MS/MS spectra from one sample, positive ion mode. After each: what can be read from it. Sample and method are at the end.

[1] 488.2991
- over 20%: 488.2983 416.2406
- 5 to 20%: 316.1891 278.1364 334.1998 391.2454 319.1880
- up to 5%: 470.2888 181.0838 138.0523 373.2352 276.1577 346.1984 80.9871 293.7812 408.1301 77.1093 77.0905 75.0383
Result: Best ion formula, uncertain: C26H43NNaO6+. Confidence 0.86. tR 273 s.
Peaks: 138.0523 C5H9NNaO2+ | 181.0838 C8H14NaO3+ | 276.1577 C14H23NNaO3+ | 278.1364 C13H21NNaO4+ | 316.1891 C17H27NNaO3+ | 319.1880 C17H28NaO4+ | 334.1998 C17H29NNaO4+ | 373.2352 C21H34NaO4+ | 470.2888 C26H41NNaO5+ (loss of H2O) | 488.2983 precursor

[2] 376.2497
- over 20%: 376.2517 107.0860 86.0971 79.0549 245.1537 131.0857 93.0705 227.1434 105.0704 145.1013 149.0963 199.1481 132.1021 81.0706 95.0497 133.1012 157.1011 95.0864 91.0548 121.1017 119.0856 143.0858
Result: Best ion formula, uncertain: C22H34NO4+. Confidence 0.76. tR 264 s.
Peaks: 79.0549 C6H7+ | 81.0706 C6H9+ | 86.0971 C5H12N+ | 91.0548 C7H7+ | 93.0705 C7H9+ | 95.0497 C6H7O+ | 95.0864 C7H11+ | 105.0704 C8H9+ | 107.0860 C8H11+ | 119.0856 C9H11+ | 121.1017 C9H13+ | 131.0857 C10H11+ | 132.1021 C6H14NO2+ | 133.1012 C10H13+ | 143.0858 C11H11+ | 145.1013 C11H13+ | 149.0963 C10H13O+ | 157.1011 C12H13+ | 199.1481 C15H19+ | 227.1434 C16H19O+ | 245.1537 C16H21O2+ | 376.2517 precursor

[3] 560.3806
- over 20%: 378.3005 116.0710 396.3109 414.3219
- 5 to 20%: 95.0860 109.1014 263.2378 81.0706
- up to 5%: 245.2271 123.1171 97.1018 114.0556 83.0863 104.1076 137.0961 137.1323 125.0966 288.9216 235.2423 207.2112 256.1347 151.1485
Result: Formula candidates: C29H54NO9+ (score 0.63, explains 95%). Under C29H54NO9+: fragment formulas: 414.3219 C23H44NO5+, 396.3109 C23H42NO4+, 378.3005 C23H40NO3+, 263.2378 C18H31O+, 245.2271 C18H29+, 109.1014 C8H13+, 95.0860 C7H11+, 81.0706 C6H9+. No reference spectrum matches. tR 307 s.

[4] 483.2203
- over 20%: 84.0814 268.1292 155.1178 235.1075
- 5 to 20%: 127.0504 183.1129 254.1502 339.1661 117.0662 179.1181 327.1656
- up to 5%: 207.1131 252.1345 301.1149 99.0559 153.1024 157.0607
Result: No formula scored well. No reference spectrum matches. tR 174 s.

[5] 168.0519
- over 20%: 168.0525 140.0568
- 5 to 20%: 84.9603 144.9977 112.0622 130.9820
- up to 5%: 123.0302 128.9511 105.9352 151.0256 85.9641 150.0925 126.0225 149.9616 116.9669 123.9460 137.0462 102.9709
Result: Tentatively 8-Hydroxy-guanine, Nc1nc(=O)c2[nH]c(=O)[nH]c2[nH]1 (C5H5N5O2, [M+H]+). Confidence 0.56. tR 49 s.
Peaks: 123.0302 C4H3N4O+ (loss of CH3NO) | 151.0256 C5H3N4O2+ (loss of NH3) | 168.0525 precursor
Structure candidates for C5H5N5O2 [M+H]+, most likely first: 8-Hydroxy-guanine, Nc1nc(=O)c2[nH]c(=O)[nH]c2[nH]1, p=0.56 | 6-amino-2,5-dihydro-1H-pyrazolo[3,4-d]pyrimidine-3,4-dione, Nc1nc2[nH][nH]c(=O)c2c(=O)[nH]1, p=0.04 | 2-amino-5-hydroxy-1H-purin-6-one, NC1=NC2=NC=NC2(O)C(=O)N1, p=0.03 | other, p=0.37

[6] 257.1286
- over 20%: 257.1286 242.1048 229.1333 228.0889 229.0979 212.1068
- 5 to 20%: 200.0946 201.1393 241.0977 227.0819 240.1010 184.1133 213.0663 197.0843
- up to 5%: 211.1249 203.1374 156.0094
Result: Composition C15H17N2O2+; not identified further. tR 262 s.

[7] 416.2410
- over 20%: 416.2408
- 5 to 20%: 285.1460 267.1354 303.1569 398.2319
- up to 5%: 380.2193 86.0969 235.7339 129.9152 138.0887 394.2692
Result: Losses from the precursor: H2O to 398.2319. No formula scored well. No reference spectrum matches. tR 264 s.

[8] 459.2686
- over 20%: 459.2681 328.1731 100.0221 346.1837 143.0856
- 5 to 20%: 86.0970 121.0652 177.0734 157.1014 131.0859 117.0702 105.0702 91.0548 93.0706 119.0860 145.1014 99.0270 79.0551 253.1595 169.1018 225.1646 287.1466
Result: Formula candidates: C26H39N2O3S+ (score 0.15, explains 100%). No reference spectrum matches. tR 284 s.

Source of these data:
Organism: Stachytarpheta cayennensis
Acquired on: Q Exactive
Latitude and longitude as deposited: 21.64 N, 158.07 W
Material: plant
Extract: methanol-water (4:1)
Method: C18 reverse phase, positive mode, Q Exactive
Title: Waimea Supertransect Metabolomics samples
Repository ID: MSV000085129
